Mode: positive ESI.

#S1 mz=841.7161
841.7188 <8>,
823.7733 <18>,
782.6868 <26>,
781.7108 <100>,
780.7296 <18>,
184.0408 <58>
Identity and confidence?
Likely the lipid SM 44:2;O2 (C49H97N2O6P, [M+H]+). A better scan would help confirm this. Retention time: 24.2 min.

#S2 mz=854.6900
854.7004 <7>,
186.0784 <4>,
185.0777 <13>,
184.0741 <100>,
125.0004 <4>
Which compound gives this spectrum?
Likely the lipid PC O-42:4 (C50H94NO7P, [M+H]+). What was isolated is the M+2 isotope of that ion. Retention time: 23.9 min.

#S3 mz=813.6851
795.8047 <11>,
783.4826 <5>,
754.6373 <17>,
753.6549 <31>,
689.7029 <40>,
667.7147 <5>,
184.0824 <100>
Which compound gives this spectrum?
Ion formula probably C47H94N2O6P+. Retention time: 22.8 min.

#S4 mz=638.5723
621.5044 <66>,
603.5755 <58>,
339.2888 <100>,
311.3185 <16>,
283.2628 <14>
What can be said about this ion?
Likely formula C39H72O5 ([M+NH4]+, ion C39H76NO5+). Likely class: Glycerolipids. Retention time: 23.3 min.
Peaks: 339.2888: C21H39O3+ | 283.2628: C18H35O2+

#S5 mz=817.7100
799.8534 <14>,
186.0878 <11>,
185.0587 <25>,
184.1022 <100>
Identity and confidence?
A weak lead: SM 42:1;O2, C47H95N2O6P, [M+H]+. What was isolated is the M+2 isotope of that ion. Retention time: 23.5 min.

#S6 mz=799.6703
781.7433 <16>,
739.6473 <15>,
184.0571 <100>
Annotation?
Ion formula probably C46H92N2O6P+. A better scan would help confirm this. Some main peaks are unassigned, so the spectrum may be mixed. Retention time: 23.0 min.

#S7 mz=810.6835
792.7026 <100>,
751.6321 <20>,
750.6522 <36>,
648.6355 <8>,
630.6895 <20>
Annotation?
Ion formula probably C48H92NO8+. A better scan would help confirm this. Some main peaks are unassigned, so the spectrum may be mixed. Retention time: 23.5 min.

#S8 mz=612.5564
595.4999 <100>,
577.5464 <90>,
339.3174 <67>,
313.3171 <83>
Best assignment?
Composition C37H74NO5+; not identified further. A better scan would help confirm this. Some main peaks are unassigned, so the spectrum may be mixed. Retention time: 23.3 min.

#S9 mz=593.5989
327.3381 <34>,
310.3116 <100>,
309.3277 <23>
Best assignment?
Likely CCCCCCCCCCCCCCCCCC(=O)NCCNC(=O)CCCCCCCCCCCCCCCCC or a close isomer (C38H76N2O2, [M+H]+). Likely class: Fatty Acyls. Retention time: 23.9 min.
Chance of each structure for C38H76N2O2 [M+H]+: CCCCCCCCCCCCCCCCCC(=O)NCCNC(=O)CCCCCCCCCCCCCCCCC 0.75 | something else 0.25
Peaks: 327.3381: C20H43N2O+ | 310.3116: C20H40NO+ | 309.3277: C20H41N2+

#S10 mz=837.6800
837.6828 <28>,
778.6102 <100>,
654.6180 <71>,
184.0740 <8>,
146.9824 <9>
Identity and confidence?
Likely the lipid SM 42:1;O2 (C47H95N2O6P, [M+Na]+). Retention time: 23.6 min.
Peaks: 837.6828: C47H95N2NaO6P+ precursor | 778.6102: C44H86NNaO6P+ | 146.9824: C2H5NaO4P+

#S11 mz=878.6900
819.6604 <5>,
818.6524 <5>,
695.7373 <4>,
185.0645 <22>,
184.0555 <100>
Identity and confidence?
Ion formula probably C52H95NO7P+. What was isolated is the M+2 isotope of that ion. Retention time: 23.1 min.

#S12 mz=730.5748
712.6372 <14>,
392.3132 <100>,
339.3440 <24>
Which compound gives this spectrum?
Composition C41H81NO7P+; not identified further. A better scan would help confirm this. Retention time: 22.9 min.

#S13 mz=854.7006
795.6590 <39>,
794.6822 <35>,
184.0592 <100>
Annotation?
Ion formula probably C50H97NO7P+. A better scan would help confirm this. Retention time: 24.1 min.

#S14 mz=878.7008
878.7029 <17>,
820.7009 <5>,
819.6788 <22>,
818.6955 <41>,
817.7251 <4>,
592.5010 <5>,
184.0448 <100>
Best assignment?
Ion formula probably C52H97NO7P+. A better scan would help confirm this. Retention time: 24.0 min.

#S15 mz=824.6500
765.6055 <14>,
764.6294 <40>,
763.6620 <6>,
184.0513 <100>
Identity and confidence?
A weak lead: PC 40:2, C48H92NO8P, [M+H-H2O]+. A better scan would help confirm this. Retention time: 22.9 min.
Peaks: 765.6055: C45H84NO6P+• | 764.6294: C46H87NO5P+ | 184.0513: C12H8O2+•

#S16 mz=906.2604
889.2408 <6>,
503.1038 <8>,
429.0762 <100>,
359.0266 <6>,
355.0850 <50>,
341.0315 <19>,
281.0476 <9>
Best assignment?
Likely siloxane background ion. A better scan would help confirm this. Retention time: 24.1 min.

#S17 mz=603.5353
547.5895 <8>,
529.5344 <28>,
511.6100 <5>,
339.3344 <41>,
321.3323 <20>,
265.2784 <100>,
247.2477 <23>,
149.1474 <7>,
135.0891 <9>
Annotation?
Ion formula probably C39H71O4+. Retention time: 23.3 min.

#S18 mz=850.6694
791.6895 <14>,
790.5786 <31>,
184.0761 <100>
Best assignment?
Likely the lipid PC O-42:5 (C50H92NO7P, [M+H]+). Retention time: 23.0 min.
Peaks: 184.0761: C12H10NO+

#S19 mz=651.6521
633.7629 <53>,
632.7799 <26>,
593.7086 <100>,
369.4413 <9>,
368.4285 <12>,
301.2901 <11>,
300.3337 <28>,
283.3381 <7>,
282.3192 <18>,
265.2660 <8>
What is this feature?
Likely inorganic or metal-containing ion. A better scan would help confirm this. Retention time: 23.9 min.

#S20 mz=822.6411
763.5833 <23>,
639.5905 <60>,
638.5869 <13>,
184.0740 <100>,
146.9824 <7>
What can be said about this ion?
A weak lead: PC O-40:5, C48H88NO7P, [M+H]+. Retention time: 22.8 min.
Peaks: 638.5869: C43H76NO2+ | 184.0740: C5H15NO4P+

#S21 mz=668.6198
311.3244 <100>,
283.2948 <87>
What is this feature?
Ion formula probably C41H82NO5+. A better scan would help confirm this. Some main peaks are unassigned, so the spectrum may be mixed. Retention time: 23.4 min.

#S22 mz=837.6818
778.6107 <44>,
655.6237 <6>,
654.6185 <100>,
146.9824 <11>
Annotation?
Likely the lipid SM 42:1;O2 (C47H95N2O6P, [M+Na]+). Retention time: 24.2 min.
Peaks: 778.6107: C44H86NNaO6P+ | 146.9824: C2H5NaO4P+

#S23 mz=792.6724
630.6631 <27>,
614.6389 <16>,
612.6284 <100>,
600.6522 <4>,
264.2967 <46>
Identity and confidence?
Likely the lipid HexCer 42:2;O2 (C48H91NO8, [M+H-H2O]+). A better scan would help confirm this. Retention time: 23.5 min.
Peaks: 612.6284: C39H82NO3+

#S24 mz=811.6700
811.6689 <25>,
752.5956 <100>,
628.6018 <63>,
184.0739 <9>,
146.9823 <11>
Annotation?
Likely the lipid SM 40:0;O2 (C45H93N2O6P, [M+Na]+). Retention time: 23.6 min.
Peaks: 811.6689: C45H93N2NaO6P+ precursor | 752.5956: C42H84NNaO6P+ | 146.9823: C2H5NaO4P+

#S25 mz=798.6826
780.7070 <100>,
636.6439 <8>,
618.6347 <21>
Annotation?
Composition C47H92NO8+; not identified further. A better scan would help confirm this. Some main peaks are unassigned, so the spectrum may be mixed. Retention time: 24.0 min.

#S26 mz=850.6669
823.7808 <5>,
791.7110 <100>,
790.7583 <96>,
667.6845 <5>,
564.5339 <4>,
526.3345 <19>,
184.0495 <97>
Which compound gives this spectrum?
Ion formula probably C50H93NO7P+. A better scan would help confirm this. Some main peaks are unassigned, so the spectrum may be mixed. Retention time: 23.8 min.

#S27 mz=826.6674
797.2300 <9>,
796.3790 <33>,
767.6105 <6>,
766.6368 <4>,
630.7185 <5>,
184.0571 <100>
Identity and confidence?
Ion formula probably C48H93NO7P+. A better scan would help confirm this. Retention time: 23.1 min.

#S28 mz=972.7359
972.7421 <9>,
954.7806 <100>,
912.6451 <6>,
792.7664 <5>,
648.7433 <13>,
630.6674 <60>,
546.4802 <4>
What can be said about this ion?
Composition C54H102NO13+; not identified further. A better scan would help confirm this. Some main peaks are unassigned, so the spectrum may be mixed. Retention time: 23.0 min.

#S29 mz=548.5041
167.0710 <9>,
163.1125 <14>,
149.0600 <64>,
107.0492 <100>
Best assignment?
Likely Irganox 1076, CCCCCCCCCCCCCCCCCCOC(=O)CCc1cc(C(C)(C)C)c(O)c(C(C)(C)C)c1 or a close isomer (C35H62O3, [M+NH4]+). Retention time: 23.4 min.
Chance of each structure for C35H62O3 [M+NH4]+: Irganox 1076, CCCCCCCCCCCCCCCCCCOC(=O)CCc1cc(C(C)(C)C)c(O)c(C(C)(C)C)c1 0.81 | something else 0.19
Peaks: 167.0710: C9H11O3+ | 163.1125: C11H15O+ | 149.0600: C9H9O2+ | 107.0492: C7H7O+

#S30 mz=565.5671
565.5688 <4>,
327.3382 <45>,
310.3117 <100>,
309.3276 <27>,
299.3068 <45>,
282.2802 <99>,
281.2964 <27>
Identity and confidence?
Likely N-[2-(hexadecanoylamino)ethyl]octadecanamide, CCCCCCCCCCCCCCCCCC(=O)NCCNC(=O)CCCCCCCCCCCCCCC or a close isomer (C36H72N2O2, [M+H]+). Likely class: Fatty Acyls. Retention time: 22.8 min.
Chance of each structure for C36H72N2O2 [M+H]+: N-[2-(hexadecanoylamino)ethyl]octadecanamide, CCCCCCCCCCCCCCCCCC(=O)NCCNC(=O)CCCCCCCCCCCCCCC 0.73 | something else 0.27
Peaks: 565.5688: C36H73N2O2+ precursor | 327.3382: C20H43N2O+ | 310.3117: C20H40NO+ | 309.3276: C20H41N2+ | 299.3068: C18H39N2O+ | 282.2802: C18H36NO+ | 281.2964: C18H37N2+

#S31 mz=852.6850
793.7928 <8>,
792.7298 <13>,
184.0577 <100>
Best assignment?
Composition C50H95NO7P+; not identified further. A better scan would help confirm this. Retention time: 23.9 min.

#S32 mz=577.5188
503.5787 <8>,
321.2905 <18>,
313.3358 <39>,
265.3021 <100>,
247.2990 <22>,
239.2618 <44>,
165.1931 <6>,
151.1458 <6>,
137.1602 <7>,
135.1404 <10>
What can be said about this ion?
Composition C37H69O4+; not identified further. A better scan would help confirm this. Retention time: 23.3 min.

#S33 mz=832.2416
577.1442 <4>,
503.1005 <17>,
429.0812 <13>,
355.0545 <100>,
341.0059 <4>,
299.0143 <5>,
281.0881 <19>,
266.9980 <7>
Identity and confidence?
Likely siloxane background ion. A better scan would help confirm this. Retention time: 23.5 min.

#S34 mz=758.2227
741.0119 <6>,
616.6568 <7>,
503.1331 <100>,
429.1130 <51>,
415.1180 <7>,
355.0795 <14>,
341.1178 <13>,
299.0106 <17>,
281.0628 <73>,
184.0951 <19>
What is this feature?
Likely siloxane background ion. A better scan would help confirm this. Retention time: 22.9 min.

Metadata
Organism or sample type: Homo sapiens
Acquired on: LTQ Velos ETD
Material: blood plasma
Method: LC-MS/MS lipidomics, positive mode
Dataset: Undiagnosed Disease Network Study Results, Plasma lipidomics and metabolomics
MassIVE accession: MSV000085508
